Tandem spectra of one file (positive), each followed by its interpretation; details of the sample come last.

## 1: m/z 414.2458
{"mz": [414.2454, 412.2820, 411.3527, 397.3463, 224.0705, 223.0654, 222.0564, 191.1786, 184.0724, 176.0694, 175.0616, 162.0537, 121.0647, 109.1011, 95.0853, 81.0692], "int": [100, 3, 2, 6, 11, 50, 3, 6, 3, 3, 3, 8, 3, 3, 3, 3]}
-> Fragments with one fitting formula: 109.1011 C8H13+, 95.0853 C7H11+. Formula candidates: C25H36NO2S+ (score 0.16, explains 79%). Retention time: 16.2 min.

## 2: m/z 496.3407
{"mz": [496.3405, 383.2405, 382.2369, 192.1821, 192.0646, 191.1785, 135.1162], "int": [76, 6, 20, 14, 45, 100, 5], "assignment": ["precursor", "", "C24H32NO3+", "", "C10H10NO3+", "", "C10H15+"]}
-> Best ion formula, uncertain: C31H46NO4+. Retention time: 16.2 min.

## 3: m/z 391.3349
{"mz": [391.3347, 389.3188, 211.1472, 197.1306, 171.1157, 159.1160, 158.1041, 157.1004, 155.0844, 142.0765, 135.1161, 123.1158, 121.1010, 109.1012, 107.0858, 95.0856, 81.0703], "int": [100, 3, 3, 3, 3, 18, 5, 55, 4, 4, 2, 4, 5, 5, 4, 5, 4], "assignment": ["precursor", "", "C16H19+", "", "C13H15+", "C12H15+", "", "C12H13+", "C12H11+", "", "C10H15+", "C9H15+", "C9H13+", "C8H13+", "C8H11+", "C7H11+", "C6H9+"]}
-> Best ion formula, uncertain: C29H43+. Another ion of the same compound would help confirm this. Retention time: 16.2 min.

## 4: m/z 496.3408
{"mz": [496.3407, 383.2400, 382.2368, 193.0682, 192.1823, 192.0647, 191.1786, 135.1163], "int": [71, 5, 20, 5, 15, 48, 100, 5], "assignment": ["precursor", "", "C24H32NO3+", "", "", "C10H10NO3+", "", "C10H15+"]}
-> Best ion formula, uncertain: C31H46NO4+. Retention time: 16.3 min.

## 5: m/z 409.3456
{"mz": [409.3454, 407.3656, 392.3382, 391.3350, 311.2358, 293.2256, 253.1944, 225.1630, 213.1625, 211.1476, 199.1475, 197.1313, 185.1321, 183.1160, 171.1161, 159.1164, 157.1009, 149.1320, 147.1162, 145.1006, 137.1322, 133.1004, 123.1167, 121.1007, 109.1007, 107.0852, 95.0857, 81.0700], "int": [100, 38, 10, 36, 12, 10, 9, 15, 12, 20, 16, 12, 13, 11, 12, 15, 19, 10, 12, 14, 11, 10, 17, 13, 19, 13, 21, 13], "assignment": ["precursor", "", "", "C29H43+", "C22H31O+", "C22H29+", "C19H25+", "C17H21+", "C16H21+", "C16H19+", "C15H19+", "C15H17+", "C14H17+", "C14H15+", "C13H15+", "C12H15+", "C12H13+", "C11H17+", "C11H15+", "C11H13+", "C10H17+", "C10H13+", "C9H15+", "C9H13+", "C8H13+", "C8H11+", "C7H11+", "C6H9+"]}
-> Best ion formula, uncertain: C29H45O+. Retention time: 16.3 min.

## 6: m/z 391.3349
{"mz": [391.3356, 389.3206, 159.1160, 158.1042, 157.1004, 123.1169, 121.0996, 95.0854], "int": [100, 5, 17, 6, 65, 6, 5, 8], "assignment": ["precursor", "", "C12H15+", "", "C12H13+", "C9H15+", "", "C7H11+"]}
-> Best ion formula, uncertain: C29H43+. Another ion of the same compound would help confirm this. Retention time: 16.3 min.

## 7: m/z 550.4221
{"mz": [550.4222, 548.4077, 533.2797, 378.4086, 191.1791, 187.1225, 184.0728], "int": [100, 7, 6, 6, 11, 6, 5], "assignment": ["precursor", "", "", "C26H52N+", "", "", "C5H15NO4P+"]}
-> Best ion formula, uncertain: C29H61NO6P+. Retention time: 16.3 min.

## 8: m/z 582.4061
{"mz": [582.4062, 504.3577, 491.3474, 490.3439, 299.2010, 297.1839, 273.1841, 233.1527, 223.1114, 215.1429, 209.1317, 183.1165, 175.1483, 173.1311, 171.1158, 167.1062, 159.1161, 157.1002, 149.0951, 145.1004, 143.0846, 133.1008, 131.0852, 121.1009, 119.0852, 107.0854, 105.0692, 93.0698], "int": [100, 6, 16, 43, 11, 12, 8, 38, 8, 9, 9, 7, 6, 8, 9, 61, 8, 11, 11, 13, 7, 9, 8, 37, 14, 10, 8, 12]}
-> Neutral losses: C6H6 to 504.3577. Fragments with one fitting formula: 133.1008 C10H13+, 131.0852 C10H11+, 121.1009 C9H13+, 119.0852 C9H11+, 107.0854 C8H11+, 93.0698 C7H9+. Retention time: 16.4 min.

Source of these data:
Species: Smenospongia (sponge)
Study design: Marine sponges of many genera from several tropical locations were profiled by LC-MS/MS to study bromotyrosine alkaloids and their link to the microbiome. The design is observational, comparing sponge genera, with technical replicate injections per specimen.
Sample: extract: dichloromethane-methanol (1:1); method: C18 reversed phase, positive ESI, Bruker ImpactII Qq-TOF; material: frozen sponge tissue; setting: Florida Keys
Title: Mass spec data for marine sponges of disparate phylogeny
Tags: Marine sponge, Natural products
